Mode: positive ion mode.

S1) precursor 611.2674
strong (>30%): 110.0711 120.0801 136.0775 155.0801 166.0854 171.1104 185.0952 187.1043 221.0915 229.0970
Low-mass fragments fit 120.0801 C8H10N+. Possible markers: 120.0801 (phenylalanine immonium). Eluted at 235 s.

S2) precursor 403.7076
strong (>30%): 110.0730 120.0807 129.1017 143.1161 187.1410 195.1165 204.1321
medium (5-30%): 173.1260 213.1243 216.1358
Low-mass fragments fit 120.0807 C8H10N+. Possible markers: 120.0807 (phenylalanine immonium). Eluted at 236 s.

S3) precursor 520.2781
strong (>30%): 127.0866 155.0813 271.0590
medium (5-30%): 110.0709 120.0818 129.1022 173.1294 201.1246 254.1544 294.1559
Low-mass fragments fit 127.0866 C6H11N2O+. Eluted at 236 s.

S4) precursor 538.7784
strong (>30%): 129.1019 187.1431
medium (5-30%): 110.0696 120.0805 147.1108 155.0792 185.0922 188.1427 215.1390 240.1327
Low-mass fragments fit 120.0805 C8H10N+. Possible markers: 120.0805 (phenylalanine immonium). Eluted at 236 s.

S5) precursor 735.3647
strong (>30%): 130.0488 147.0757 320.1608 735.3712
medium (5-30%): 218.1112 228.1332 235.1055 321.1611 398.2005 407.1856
Low-mass fragments fit 130.0488 C5H8NO3+. Eluted at 240 s.

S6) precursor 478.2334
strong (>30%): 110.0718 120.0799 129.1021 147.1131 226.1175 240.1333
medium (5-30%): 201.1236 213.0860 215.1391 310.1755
Low-mass fragments fit 120.0799 C8H10N+. Possible markers: 120.0799 (phenylalanine immonium). Eluted at 243 s.

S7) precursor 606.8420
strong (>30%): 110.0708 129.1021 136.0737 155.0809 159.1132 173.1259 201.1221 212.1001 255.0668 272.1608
Unassigned. Eluted at 245 s.

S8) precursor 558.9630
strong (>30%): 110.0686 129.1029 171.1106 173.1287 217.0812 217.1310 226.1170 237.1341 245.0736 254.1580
Not annotated. Eluted at 250 s.

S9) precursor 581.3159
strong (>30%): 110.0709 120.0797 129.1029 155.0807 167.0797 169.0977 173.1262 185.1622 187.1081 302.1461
Low-mass fragments fit 129.1029 C6H13N2O+, 120.0797 C8H10N+. Possible markers: 120.0797 (phenylalanine immonium). Eluted at 250 s.

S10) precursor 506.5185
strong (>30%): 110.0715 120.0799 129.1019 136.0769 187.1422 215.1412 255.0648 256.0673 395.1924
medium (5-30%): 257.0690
Low-mass fragments fit 120.0799 C8H10N+. Possible markers: 120.0799 (phenylalanine immonium). Eluted at 252 s.

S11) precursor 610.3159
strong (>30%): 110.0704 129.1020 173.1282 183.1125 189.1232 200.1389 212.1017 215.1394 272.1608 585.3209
No annotation. Eluted at 252 s.

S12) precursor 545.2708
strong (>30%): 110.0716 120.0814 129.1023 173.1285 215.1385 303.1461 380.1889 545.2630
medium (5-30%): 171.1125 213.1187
Low-mass fragments fit 129.1023 C6H13N2O+, 120.0814 C8H10N+. Possible markers: 120.0814 (phenylalanine immonium). Eluted at 254 s.

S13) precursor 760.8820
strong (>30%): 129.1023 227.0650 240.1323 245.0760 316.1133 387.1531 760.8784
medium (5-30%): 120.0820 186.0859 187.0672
Low-mass fragments fit 129.1023 C6H13N2O+. Eluted at 254 s.

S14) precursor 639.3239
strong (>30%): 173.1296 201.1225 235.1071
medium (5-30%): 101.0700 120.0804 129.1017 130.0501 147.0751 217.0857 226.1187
Low-mass fragments fit 147.0751 C5H11N2O3+, 130.0501 C5H8NO3+, 120.0804 C8H10N+, 101.0700 C4H9N2O+. Possible markers: 120.0804 (phenylalanine immonium). Eluted at 261 s.

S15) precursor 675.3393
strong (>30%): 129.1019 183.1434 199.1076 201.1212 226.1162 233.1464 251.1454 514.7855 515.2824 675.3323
Unassigned. Eluted at 263 s.

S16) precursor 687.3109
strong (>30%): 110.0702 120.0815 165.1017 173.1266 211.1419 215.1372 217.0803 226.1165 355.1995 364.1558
Low-mass fragments fit 110.0702 C5H8N3+. Possible markers: 110.0702 (histidine immonium). Eluted at 264 s.

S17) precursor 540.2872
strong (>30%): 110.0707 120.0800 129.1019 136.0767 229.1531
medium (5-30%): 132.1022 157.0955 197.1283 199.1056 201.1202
Low-mass fragments fit 132.1022 C6H14NO2+, 120.0800 C8H10N+. Possible markers: 120.0800 (phenylalanine immonium). Eluted at 265 s.

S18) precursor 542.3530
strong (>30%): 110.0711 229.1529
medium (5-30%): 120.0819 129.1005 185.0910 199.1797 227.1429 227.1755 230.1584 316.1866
Best ion formula, uncertain: C26H48N5O7+. Eluted at 269 s.
Peak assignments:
- 229.1529 C11H21N2O3+
- 227.1755 C12H23N2O2+
- 227.1429 C16H19O+
- 199.1797 C11H23N2O+
- 185.0910 C8H13N2O3+
- 110.0711 C5H8N3+

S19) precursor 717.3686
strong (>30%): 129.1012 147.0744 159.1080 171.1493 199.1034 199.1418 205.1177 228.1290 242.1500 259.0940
Low-mass fragments fit 171.1493 C9H19N2O+. Eluted at 269 s.

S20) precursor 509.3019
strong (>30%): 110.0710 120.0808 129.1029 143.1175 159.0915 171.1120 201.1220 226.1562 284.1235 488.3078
Low-mass fragments fit 129.1029 C6H13N2O+, 120.0808 C8H10N+. Possible markers: 120.0808 (phenylalanine immonium). Eluted at 276 s.

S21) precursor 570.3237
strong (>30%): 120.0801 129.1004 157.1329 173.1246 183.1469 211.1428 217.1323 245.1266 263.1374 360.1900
Best ion formula, uncertain: C25H44N7O8+. This spectrum alone may not be enough to confirm it. Eluted at 284 s.
Peak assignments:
- 360.1900 C19H26N3O4+
- 263.1374 C14H19N2O3+
- 245.1266 C14H17N2O2+
- 217.1323 C13H17N2O+
- 211.1428 C11H19N2O2+
- 157.1329 C8H17N2O+
- 120.0801 C8H10N+
Chance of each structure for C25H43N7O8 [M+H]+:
- CC(NC(=O)C1CCCN1C(=O)C(CC(N)=O)NC(=O)C(C)NC(=O)C(NC(=O)C(N)C(C)C)C(C)C)C(=O)O (in silico), p=11%
- other, p=89%

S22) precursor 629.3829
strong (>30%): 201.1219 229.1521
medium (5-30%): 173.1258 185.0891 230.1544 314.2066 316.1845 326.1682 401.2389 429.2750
C29H53N6O9+; most likely C29H52N6O9 as [M+H]+. No structure assigned. Eluted at 297 s.
Peak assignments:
- 401.2389 C18H33N4O6+
- 316.1845 C14H26N3O5+
- 314.2066 C15H28N3O4+
- 201.1219 C9H17N2O3+
- 185.0891 C6H11N5O2+•

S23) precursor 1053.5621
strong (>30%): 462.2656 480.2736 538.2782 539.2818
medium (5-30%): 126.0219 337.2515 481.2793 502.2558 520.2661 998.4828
Ion formula C52H90N2NaO14S2+; adduct and structure open. Some main peaks are unassigned, so the spectrum may be mixed. Eluted at 299 s.

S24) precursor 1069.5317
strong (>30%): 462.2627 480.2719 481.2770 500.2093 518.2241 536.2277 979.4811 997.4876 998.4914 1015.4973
Mass differences fit 3 H2O to 1015.4973. Eluted at 303 s.

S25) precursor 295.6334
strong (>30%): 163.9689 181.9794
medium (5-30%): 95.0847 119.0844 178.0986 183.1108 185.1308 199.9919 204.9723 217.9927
Low-mass fragments fit 95.0847 C7H11+. Eluted at 306 s.

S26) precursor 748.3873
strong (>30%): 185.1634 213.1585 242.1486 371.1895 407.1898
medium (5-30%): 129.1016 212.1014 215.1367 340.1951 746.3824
Not annotated. Eluted at 313 s.

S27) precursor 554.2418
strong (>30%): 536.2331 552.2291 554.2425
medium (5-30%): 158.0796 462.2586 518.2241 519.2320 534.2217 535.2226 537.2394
Mass differences fit H2O to 536.2331. Candidate ion formulas, none certain: C27H35F3N3O6+ (score 0.11, explains 82%). Eluted at 314 s.

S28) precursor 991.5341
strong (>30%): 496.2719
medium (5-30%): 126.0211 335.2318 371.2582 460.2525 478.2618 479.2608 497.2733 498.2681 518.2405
Best ion formula, uncertain: C52H83N2O12S2+. This ion alone may not settle the call. Eluted at 317 s.
Peak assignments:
- 335.2318 C19H31N2O3+
- 126.0211 C2H8NO3S+

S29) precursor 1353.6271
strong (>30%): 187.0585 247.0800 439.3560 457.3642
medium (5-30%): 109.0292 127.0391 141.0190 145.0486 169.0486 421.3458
C63H101O31+; most likely C63H100O31 as [M+H]+. No structure assigned. Eluted at 319 s.
Peak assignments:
- 457.3642 C30H49O3+
- 439.3560 C30H47O2+
- 421.3458 C30H45O+
- 247.0800 C10H15O7+
- 187.0585 C8H11O5+
- 169.0486 C8H9O4+
- 145.0486 C6H9O4+
- 127.0391 C6H7O3+
Chance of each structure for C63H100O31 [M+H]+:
- CC(=O)OCC1OC(OC2C(O)COC(OC3C(O)C(C)(C)CC4C5=CCC6C7(C)CCC(OC8OC(C(=O)O)C(O)C(O)C8OC8OC(CO)C(O)C(O)C8OC8OC(CO)C(O)C(O)C8O)C(C)(CO)C7CCC6(C)C5(C)CCC43C)C2O)C(O)C(O)C1OC(C)=O (in silico), p=7%
- CC(=O)OCC1OC(OC2C(O)COC(OC3C(O)C(C)(C)CC4C5=CCC6C7(C)CCC(OC8OC(C(=O)O)C(O)C(O)C8OC8OC(CO)C(O)C(O)C8OC8OC(CO)C(O)C(O)C8O)C(C)(CO)C7CCC6(C)C5(C)CCC43C)C2O)C(O)C(OC(C)=O)C1O (in silico), p=5%
- other, p=88%

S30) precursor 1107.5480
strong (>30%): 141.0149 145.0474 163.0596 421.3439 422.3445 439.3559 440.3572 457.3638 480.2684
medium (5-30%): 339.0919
Tentatively Soyasaponin A2, CC1(C)CC2C3=CCC4C5(C)CCC(OC6OC(C(=O)O)C(O)C(O)C6OC6OC(CO)C(O)C(O)C6O)C(C)(CO)C5CCC4(C)C3(C)CCC2(C)C(OC2OCC(O)C(OC3OC(CO)C(O)C(O)C3O)C2O)C1O or a related isomer (C53H86O24, [M+H]+). Eluted at 320 s.
Peak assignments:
- 480.2684 C26H40O8+•
- 457.3638 C30H49O3+
- 439.3559 C30H47O2+
- 421.3439 C30H45O+
- 339.0919 C12H19O11+
- 163.0596 C6H11O5+
Chance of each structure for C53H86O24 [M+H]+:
- Soyasaponin A2, CC1(C)CC2C3=CCC4C5(C)CCC(OC6OC(C(=O)O)C(O)C(O)C6OC6OC(CO)C(O)C(O)C6O)C(C)(CO)C5CCC4(C)C3(C)CCC2(C)C(OC2OCC(O)C(OC3OC(CO)C(O)C(O)C3O)C2O)C1O, p=66%
- CC1(C)CC2C3=CCC4C5(C)CCC(OC6OC(C(=O)O)C(O)C(O)C6OC6OC(CO)C(O)C(O)C6OC6OC(CO)C(O)C(O)C6O)C(C)(CO)C5CCC4(C)C3(C)CCC2(C)C(OC2OCC(O)C(O)C2O)C1O, p=4%
- CC1(C)CC2C3=CCC4C5(C)CCC(OC6OC(C(=O)O)C(O)C(O)C6OC6OC(CO)C(O)C(O)C6O)C(C)(CO)C5CCC4(C)C3(C)CCC2(C)C(OC2OCC(O)C(O)C2OC2OC(CO)C(O)C(O)C2O)C1O, p=3%
- other, p=27%

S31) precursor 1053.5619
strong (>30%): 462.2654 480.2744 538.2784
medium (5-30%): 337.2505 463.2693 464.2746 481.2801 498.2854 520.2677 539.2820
Ion formula C52H90N2NaO14S2+; adduct and structure open. Class: Steroids and steroid derivatives. Eluted at 332 s.

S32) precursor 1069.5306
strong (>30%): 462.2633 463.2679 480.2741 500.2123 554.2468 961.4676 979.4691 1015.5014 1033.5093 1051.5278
Mass differences fit 2 H2O to 1033.5093, 3 H2O to 1015.5014. Eluted at 334 s.

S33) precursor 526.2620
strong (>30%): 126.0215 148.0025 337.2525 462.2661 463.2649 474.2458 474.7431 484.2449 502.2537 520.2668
No annotation. Eluted at 339 s.

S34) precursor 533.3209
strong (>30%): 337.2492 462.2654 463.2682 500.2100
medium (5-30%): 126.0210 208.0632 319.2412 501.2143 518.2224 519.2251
Likely Taurocholic acid, CC(CCC(=O)NCCS(=O)(=O)O)C1CCC2C3C(O)CC4CC(O)CCC4(C)C3CC(O)C12C or a close isomer (C26H45NO7S, [M+NH4]+). Class: Steroids and steroid derivatives. Eluted at 340 s.
Peak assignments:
- 462.2654 C26H40NO4S+ loss of H9NO3
- 208.0632 C7H14NO4S+
- 126.0210 C2H8NO3S+
Chance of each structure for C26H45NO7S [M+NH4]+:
- Taurocholic acid, CC(CCC(=O)NCCS(=O)(=O)O)C1CCC2C3C(O)CC4CC(O)CCC4(C)C3CC(O)C12C, p=40%
- CC(CCC(=O)NCCS(=O)(=O)O)C1CCC2C3(O)CCC4CC(O)CCC4(C)C3CC(O)C12C, p=9%
- CC(CCC(=O)NCCS(=O)(=O)O)C1CCC2C3C(O)CC4CC(O)CCC4(C)C3(O)CCC12C, p=5%
- CC1CC(O)CC2CC(O)C3C(CC(O)C4(C)C(C(C)CCC(=O)NCCS(=O)(=O)O)CCC34)C12, p=5%
- CC(CCC(=O)NCCS(=O)(=O)O)C1C(O)CC2C3C(O)CC4CC(O)CCC4(C)C3CCC21C, p=4%
- other, p=37%

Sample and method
Species: Mus musculus
Mass spectrometer: maXis
Preparation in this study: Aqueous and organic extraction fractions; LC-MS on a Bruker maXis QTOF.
Extract: aqueous
Dataset: Mouse dataset
